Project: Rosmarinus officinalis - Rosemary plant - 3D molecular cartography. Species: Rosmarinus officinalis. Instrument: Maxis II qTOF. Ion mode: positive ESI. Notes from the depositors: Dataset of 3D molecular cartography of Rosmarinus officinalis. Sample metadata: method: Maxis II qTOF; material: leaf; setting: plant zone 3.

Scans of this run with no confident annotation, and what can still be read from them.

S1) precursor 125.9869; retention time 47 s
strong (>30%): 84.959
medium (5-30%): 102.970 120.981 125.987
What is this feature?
Reads as calcium adduct ion (CaC3H4NO2+).

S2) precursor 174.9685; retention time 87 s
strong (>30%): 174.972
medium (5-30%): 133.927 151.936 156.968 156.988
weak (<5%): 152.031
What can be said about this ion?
Likely inorganic or metal-containing ion. This scan alone may not settle the call.

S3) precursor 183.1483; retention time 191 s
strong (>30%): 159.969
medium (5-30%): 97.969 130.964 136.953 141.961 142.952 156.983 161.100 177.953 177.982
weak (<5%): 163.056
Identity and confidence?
Ion formula probably C10H19N2O+. This scan alone may not settle the call. Much of the strong signal is not assigned to this ion.

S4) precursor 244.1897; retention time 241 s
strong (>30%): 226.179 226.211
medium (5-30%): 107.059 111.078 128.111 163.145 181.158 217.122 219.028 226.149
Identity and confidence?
Tentatively N-Undecanoylglycine, CCCCCCCCCCC(=O)NCC(=O)O or a related isomer (C13H25NO3, [M+H]+).
Possible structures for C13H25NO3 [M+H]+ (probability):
  N-Undecanoylglycine, CCCCCCCCCCC(=O)NCC(=O)O (0.69)
  something else (0.31)
Peaks:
  226.179 = C13H24NO2+ (loss of H2O)
  181.158 = C12H21O+ (loss of CH5NO2)

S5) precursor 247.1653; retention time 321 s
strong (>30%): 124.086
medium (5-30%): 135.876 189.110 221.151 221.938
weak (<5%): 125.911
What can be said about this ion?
Ion formula probably C12H19N6+. This scan alone may not settle the call.
Peaks:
  221.151 = C10H17N6+ (loss of C2H2)
  124.086 = C6H10N3+

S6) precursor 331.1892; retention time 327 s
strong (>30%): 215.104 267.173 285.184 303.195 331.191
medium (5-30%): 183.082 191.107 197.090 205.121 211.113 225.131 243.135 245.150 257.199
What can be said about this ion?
C20H27O4+; most likely C20H26O4 as [M+H]+. No structure assigned. This scan alone may not settle the call.
Possible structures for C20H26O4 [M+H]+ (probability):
  Carnosol, CC(C)c1cc2c(c(O)c1O)C13CCCC(C)(C)C1CC2OC3=O (0.24)
  C=C1CC23CC1CCC2C12CCCC(C)(COC1=O)C2C3C(=O)O (0.03)
  something else (0.73)
Peaks:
  331.191 = C20H27O4+ (precursor)
  303.195 = C19H27O3+ (loss of CO)
  285.184 = C19H25O2+ (loss of CH2O2)
  267.173 = C19H23O+ (loss of CH2O2 + H2O)
  205.121 = C13H17O2+
  191.107 = C12H15O2+

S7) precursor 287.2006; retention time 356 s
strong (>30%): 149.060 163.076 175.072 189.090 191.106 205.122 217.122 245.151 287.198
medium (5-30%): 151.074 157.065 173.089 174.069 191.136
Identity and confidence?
The ion is C19H27O2+. Class: Prenol lipids. May be an in-source fragment.
Peaks:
  287.198 = C19H27O2+ (precursor)
  217.122 = C14H17O2+ (loss of C5H10)
  205.122 = C13H17O2+ (loss of C6H10)
  191.106 = C12H15O2+ (loss of C7H12)
  189.090 = C12H13O2+ (loss of C7H14)
  163.076 = C10H11O2+
  157.065 = C11H9O+
  151.074 = C9H11O2+
  149.060 = C9H9O2+

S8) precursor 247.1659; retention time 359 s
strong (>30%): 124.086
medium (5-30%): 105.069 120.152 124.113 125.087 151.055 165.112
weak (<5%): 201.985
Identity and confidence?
Ion formula probably C12H19N6+. This scan alone may not settle the call.
Peaks:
  124.086 = C6H10N3+
  105.069 = C8H9+
